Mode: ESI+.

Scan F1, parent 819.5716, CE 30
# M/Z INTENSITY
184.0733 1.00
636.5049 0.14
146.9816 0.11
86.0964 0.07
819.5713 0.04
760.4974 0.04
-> Tentative composition C45H82NNaO8P+. The selected precursor is its M+1 isotope peak. Estimated probability 0.72. The spectrum may be mixed. It comes off at 11.4 min.

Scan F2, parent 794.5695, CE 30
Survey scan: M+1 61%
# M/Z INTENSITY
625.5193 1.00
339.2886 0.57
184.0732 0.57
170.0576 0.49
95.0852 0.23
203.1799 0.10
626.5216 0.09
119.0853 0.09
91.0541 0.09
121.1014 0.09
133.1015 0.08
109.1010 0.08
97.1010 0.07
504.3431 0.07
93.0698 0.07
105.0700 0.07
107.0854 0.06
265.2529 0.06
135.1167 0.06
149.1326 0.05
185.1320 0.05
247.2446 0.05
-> Likely formula C45H80NO8P ([M+H]+, ion C45H81NO8P+). Class: Glycerophospholipids. Estimated probability 0.98. It comes off at 11.4 min.
Ranked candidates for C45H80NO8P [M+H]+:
  0.30 PE-NMe2(18:1(9Z)/20:4(5Z,8Z,11Z,14Z)), CCCCCC=CCC=CCC=CCC=CCCCC(=O)OC(COC(=O)CCCCCCCC=CCCCCCCCC)COP(=O)(O)OCCN(C)C
  0.19 PE-NMe2(20:4(5Z,8Z,11Z,14Z)/18:1(9Z)), CCCCCC=CCC=CCC=CCC=CCCCC(=O)OCC(COP(=O)(O)OCCN(C)C)OC(=O)CCCCCCCC=CCCCCCCCC
  0.51 something else
Assigned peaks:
  625.5193 = C41H69O4+ (loss of C4H12NO4P)
  504.3431 = C26H51NO6P+
  339.2886 = C21H39O3+
  265.2529 = C18H33O+
  203.1799 = C15H23+
  185.1320 = C14H17+
  184.0732 = C5H15NO4P+
  170.0576 = C4H13NO4P+
  149.1326 = C11H17+
  135.1167 = C10H15+
  133.1015 = C10H13+
  121.1014 = C9H13+
  119.0853 = C9H11+
  109.1010 = C8H13+
  107.0854 = C8H11+
  105.0700 = C8H9+
  97.1010 = C7H13+
  95.0852 = C7H11+
  93.0698 = C7H9+
  91.0541 = C7H7+

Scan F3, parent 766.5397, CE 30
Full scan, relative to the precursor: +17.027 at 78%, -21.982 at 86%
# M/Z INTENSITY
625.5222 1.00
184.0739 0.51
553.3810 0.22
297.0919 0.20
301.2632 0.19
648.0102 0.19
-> Tentative composition C43H77NO8P+. A better scan would help confirm this. It comes off at 11.4 min.

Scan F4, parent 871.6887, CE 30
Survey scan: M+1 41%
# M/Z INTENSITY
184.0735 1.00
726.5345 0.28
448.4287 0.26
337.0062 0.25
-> Tentative composition C49H96N2O8P+. Class: Glycerophospholipids. A better scan would help confirm this. Estimated probability 0.70. It comes off at 11.4 min.
Assigned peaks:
  184.0735 = C5H15NO4P+

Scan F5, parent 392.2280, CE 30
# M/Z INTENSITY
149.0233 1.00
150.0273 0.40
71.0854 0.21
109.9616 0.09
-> Tentative composition C18H34NO8+. This ion alone may not settle the call. Estimated probability 0.73. The spectrum may be mixed. It comes off at 11.4 min.
Assigned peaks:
  149.0233 = C8H5O3+
  71.0854 = C5H11+

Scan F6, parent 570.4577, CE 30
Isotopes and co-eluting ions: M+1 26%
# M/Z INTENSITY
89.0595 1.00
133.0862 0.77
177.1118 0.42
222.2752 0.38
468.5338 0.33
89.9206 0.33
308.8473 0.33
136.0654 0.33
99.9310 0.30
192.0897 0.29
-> Composition C29H64NO9+; not identified further. A better scan would help confirm this. Some main peaks are unassigned, so the spectrum may be mixed. It comes off at 11.4 min.

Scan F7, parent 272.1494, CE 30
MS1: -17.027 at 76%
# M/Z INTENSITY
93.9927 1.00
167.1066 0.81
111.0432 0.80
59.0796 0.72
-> Tentative composition C13H22NO5+. Estimated probability 0.55. It comes off at 11.4 min.
Assigned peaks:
  167.1066 = C10H15O2+ (loss of C3H7NO3)
  111.0432 = C6H7O2+ (loss of C7H15NO3)
  93.9927 = C4NO2+ (loss of C9H22O3)

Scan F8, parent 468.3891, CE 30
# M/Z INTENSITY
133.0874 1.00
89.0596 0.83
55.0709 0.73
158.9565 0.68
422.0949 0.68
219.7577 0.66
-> Tentative composition C24H54NO7+. A better scan would help confirm this. Some main peaks are unassigned, so the spectrum may be mixed. It comes off at 11.4 min.

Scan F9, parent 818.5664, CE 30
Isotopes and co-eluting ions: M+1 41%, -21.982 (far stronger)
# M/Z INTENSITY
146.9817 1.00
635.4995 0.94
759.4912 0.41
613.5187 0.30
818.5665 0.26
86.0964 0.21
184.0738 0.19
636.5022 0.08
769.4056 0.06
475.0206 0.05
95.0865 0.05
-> Tentative composition C45H82NNaO8P+. Class: Glycerophospholipids. Estimated probability 0.61. It comes off at 11.5 min.
Assigned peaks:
  818.5665 = C45H82NNaO8P+ (precursor)
  759.4912 = C42H73NaO8P+ (loss of C3H9N)
  613.5187 = C40H69O4+
  146.9817 = C2H5NaO4P+
  86.0964 = C5H12N+

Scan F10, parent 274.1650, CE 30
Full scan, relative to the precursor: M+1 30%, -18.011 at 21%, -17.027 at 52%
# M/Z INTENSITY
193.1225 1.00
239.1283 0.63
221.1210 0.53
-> Tentative composition C13H24NO5+. Estimated probability 0.87. It comes off at 11.5 min.
Assigned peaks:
  239.1283 = C13H19O4+ (loss of H2O + NH3)
  193.1225 = C12H17O2+ (loss of CH7NO3)

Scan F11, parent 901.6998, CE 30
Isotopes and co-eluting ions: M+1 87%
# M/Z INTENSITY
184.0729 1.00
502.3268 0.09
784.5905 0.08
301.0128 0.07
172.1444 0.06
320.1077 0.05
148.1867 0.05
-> Likely the lipid PC 42:3;O (C50H94NO9P, [M+NH4]+). Estimated probability 0.72. It comes off at 11.5 min.
Assigned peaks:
  184.0729 = C5H15NO4P+

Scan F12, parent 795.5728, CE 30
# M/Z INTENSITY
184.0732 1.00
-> [M+H]+ of C45H80NO8P; a weak lead is PE-NMe2(18:3(6Z,9Z,12Z)/20:2(11Z,14Z)), CCCCCC=CCC=CCC=CCCCCC(=O)OCC(COP(=O)(O)OCCN(C)C)OC(=O)CCCCCCCCCC=CCC=CCCCCC or something close to it. Class: Glycerophospholipids. The selected precursor is its M+1 isotope peak. Estimated probability 0.52. It comes off at 11.5 min.

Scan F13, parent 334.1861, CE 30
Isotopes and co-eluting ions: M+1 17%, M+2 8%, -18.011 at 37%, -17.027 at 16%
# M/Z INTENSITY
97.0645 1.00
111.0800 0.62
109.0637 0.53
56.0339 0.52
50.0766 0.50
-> Tentative composition C15H28NO7+. A better scan would help confirm this. Estimated probability 0.84. It comes off at 11.5 min.
Assigned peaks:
  111.0800 = C7H11O+
  109.0637 = C7H9O+
  97.0645 = C6H9O+

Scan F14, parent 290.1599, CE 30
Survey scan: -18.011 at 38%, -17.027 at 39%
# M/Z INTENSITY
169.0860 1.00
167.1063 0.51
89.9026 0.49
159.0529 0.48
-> Composition C13H24NO6+; not identified further. A better scan would help confirm this. Estimated probability 0.95. It comes off at 11.5 min.
Assigned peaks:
  169.0860 = C9H13O3+ (loss of C4H11NO3)
  167.1063 = C10H15O2+ (loss of C3H9NO4)

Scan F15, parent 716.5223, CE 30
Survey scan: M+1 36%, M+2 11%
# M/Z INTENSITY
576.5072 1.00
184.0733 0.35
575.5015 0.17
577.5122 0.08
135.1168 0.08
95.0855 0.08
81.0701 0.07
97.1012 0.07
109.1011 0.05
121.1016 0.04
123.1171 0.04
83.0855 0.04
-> Composition C39H75NO8P+; not identified further. It comes off at 11.5 min.

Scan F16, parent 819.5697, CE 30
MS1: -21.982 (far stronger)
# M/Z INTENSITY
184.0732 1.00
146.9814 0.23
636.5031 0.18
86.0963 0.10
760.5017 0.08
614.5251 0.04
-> Tentative composition C45H82NNaO8P+. The selected precursor is its M+1 isotope peak. Estimated probability 0.78. It comes off at 11.5 min.

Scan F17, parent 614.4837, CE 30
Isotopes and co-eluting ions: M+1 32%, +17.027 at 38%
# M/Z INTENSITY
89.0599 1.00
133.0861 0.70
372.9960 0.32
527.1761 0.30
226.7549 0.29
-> Likely formula C31H64O10 ([M+NH4]+, ion C31H68NO10+). Class: Organooxygen compounds. Estimated probability 0.72. It comes off at 11.5 min.
Ranked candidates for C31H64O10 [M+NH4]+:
  0.18 CCCCCCCCCCCCCOCCOCCOCCOCCOCCOCCOCCOCCOCCO
  0.82 something else
Assigned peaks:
  133.0861 = C6H13O3+
  89.0599 = C4H9O2+

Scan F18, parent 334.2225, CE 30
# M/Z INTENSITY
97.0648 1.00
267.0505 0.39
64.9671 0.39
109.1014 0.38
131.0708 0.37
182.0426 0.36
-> Composition C16H32NO6+; not identified further. A better scan would help confirm this. Estimated probability 0.91. The spectrum may be mixed. It comes off at 11.5 min.
Assigned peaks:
  131.0708 = C6H11O3+
  109.1014 = C8H13+
  97.0648 = C6H9O+

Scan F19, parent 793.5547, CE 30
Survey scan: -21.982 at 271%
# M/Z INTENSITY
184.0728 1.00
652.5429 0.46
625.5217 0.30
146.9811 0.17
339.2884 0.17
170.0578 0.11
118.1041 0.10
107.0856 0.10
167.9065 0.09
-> Tentative composition C45H79NO8P+. Class: Glycerophospholipids. The selected precursor is its M+1 isotope peak. Estimated probability 0.85. It comes off at 11.5 min.

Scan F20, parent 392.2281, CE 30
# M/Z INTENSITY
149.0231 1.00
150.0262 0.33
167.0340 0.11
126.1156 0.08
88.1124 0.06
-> Tentative composition C18H34NO8+. This ion alone may not settle the call. Estimated probability 0.72. The spectrum may be mixed. It comes off at 11.5 min.
Assigned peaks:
  167.0340 = C8H7O4+
  149.0231 = C8H5O3+
  88.1124 = C5H14N+

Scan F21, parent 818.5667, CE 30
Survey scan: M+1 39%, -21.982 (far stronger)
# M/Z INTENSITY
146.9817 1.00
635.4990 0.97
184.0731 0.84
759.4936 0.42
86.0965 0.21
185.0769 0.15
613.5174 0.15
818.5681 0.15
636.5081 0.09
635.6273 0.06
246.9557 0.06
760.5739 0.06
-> Tentative composition C45H82NNaO8P+. Class: Glycerophospholipids. Estimated probability 0.61. It comes off at 11.6 min.
Assigned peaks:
  818.5681 = C45H82NNaO8P+ (precursor)
  759.4936 = C42H73NaO8P+ (loss of C3H9N)
  636.5081 = C36H72NNaO4P+ (loss of C9H10O4)
  146.9817 = C2H5NaO4P+
  86.0965 = C5H12N+

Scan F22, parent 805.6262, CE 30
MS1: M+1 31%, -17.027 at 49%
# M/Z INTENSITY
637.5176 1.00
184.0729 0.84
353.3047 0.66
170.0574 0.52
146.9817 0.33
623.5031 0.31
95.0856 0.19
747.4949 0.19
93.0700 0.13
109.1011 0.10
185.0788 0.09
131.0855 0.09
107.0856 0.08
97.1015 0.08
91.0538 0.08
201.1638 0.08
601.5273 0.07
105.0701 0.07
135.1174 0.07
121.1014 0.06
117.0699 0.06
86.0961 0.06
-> By mass alone: 131.0855 C10H11+, 121.1014 C9H13+, 117.0699 C9H9+, 109.1011 C8H13+, 107.0856 C8H11+, 105.0701 C8H9+, 95.0856 C7H11+, 93.0700 C7H9+, 91.0538 C7H7+, 86.0961 C5H12N+. It comes off at 11.6 min.

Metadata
Sample origin: Caenorhabditis elegans
Instrument: Thermo Orbitrap ID-X Tribrid
This injection: genotype: wild type; medium: NGM plates with OP50, 51 mM NaCl; method: positive mode lipidomics, C18; time: day 1 adult; material: whole worms (day 1 adults); chromatography: Reversed phase; Thermo Accucore Vanquish C18+ UHPLC (100 x 2.1mm, 1.5um)
Dataset: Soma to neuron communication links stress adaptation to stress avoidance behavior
